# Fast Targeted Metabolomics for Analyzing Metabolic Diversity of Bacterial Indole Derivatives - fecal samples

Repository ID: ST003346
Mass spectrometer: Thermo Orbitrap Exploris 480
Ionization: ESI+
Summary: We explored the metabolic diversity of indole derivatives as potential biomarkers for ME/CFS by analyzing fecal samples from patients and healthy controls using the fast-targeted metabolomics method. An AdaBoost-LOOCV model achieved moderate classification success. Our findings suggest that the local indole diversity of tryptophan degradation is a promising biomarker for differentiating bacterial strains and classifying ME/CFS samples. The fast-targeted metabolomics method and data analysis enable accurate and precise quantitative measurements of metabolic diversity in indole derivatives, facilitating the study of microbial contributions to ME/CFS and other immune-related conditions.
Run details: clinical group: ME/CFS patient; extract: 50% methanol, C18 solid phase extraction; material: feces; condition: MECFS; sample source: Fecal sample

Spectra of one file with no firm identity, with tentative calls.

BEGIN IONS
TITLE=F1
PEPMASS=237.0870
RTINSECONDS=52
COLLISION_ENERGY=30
120.0812 100 C8H10N+ (C3H3NO4 lost)
137.1079 7 C8H13N2+ (C3O4 lost)
101.0601 7 C5H9O2+ (C6H4N2O2 lost)
END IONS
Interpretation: C11H13N2O4+; most likely C11H12N2O4 as [M+H]+. No structure assigned.

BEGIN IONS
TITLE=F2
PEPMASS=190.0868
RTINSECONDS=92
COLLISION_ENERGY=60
130.0656 100 C9H8N+ (C2H4O2 lost)
55.0181 29 C3H3O+ (C8H9NO lost)
91.0546 13 C7H7+ (C4H5NO2 lost)
144.0813 10 C10H10N+ (CH2O2 lost)
105.0702 9 C8H9+ (C3H3NO2 lost)
117.0704 9 C9H9+ (C2H3NO2 lost)
162.0919 8 C10H12NO+ (CO lost)
147.0685 8
190.0876 8 C11H12NO2+ precursor
55.0545 8 C4H7+ (C7H5NO2 lost)
121.0651 6 C8H9O+ (C3H3NO lost)
120.0812 5 C8H10N+ (C3H2O2 lost)
86.0603 5 C4H8NO+ (C7H4O lost)
118.0654 5 C8H8N+ (C3H4O2 lost)
58.0655 5 C3H8N+ (C8H4O2 lost)
72.0811 5
146.0608 5 C9H8NO+ (C2H4O lost)
120.0895 5
172.0760 4 C11H10NO+ (H2O lost)
END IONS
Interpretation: Tentatively Indole-3-propionic acid, O=C(O)CCc1c[nH]c2ccccc12 (C11H11NO2, [M+H]+). Class: Indoles and derivatives.
Possible structures for C11H11NO2 [M+H]+ (probability): Indole-3-propionic acid, O=C(O)CCc1c[nH]c2ccccc12, p=53% | something else, p=47%

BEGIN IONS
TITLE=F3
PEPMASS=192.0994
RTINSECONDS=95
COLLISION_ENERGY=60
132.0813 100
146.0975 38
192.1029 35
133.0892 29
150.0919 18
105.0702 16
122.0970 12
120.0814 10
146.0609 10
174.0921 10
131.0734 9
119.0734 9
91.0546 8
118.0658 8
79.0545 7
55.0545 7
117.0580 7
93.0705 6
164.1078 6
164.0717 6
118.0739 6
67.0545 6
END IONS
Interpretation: Fragments with one fitting formula: 150.0919 C9H12NO+, 122.0970 C8H12N+, 120.0814 C8H10N+, 118.0658 C8H8N+, 93.0705 C7H9+, 79.0545 C6H7+, 67.0545 C5H7+, 55.0545 C4H7+. No confident formula. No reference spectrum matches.

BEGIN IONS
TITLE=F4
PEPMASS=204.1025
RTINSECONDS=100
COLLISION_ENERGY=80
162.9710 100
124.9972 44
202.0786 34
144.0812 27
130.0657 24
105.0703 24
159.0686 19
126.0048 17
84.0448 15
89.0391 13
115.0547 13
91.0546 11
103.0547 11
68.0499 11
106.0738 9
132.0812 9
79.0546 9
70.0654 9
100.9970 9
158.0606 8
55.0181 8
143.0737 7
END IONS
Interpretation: Tentative composition C12H14NO2+.

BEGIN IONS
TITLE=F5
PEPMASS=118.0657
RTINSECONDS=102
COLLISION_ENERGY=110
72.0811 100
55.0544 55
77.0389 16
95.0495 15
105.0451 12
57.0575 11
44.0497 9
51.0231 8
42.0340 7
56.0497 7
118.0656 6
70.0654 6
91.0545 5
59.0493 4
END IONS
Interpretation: Tentative composition C8H8N+. The call may need more than this one scan. Much of the strong signal is not assigned to this ion.
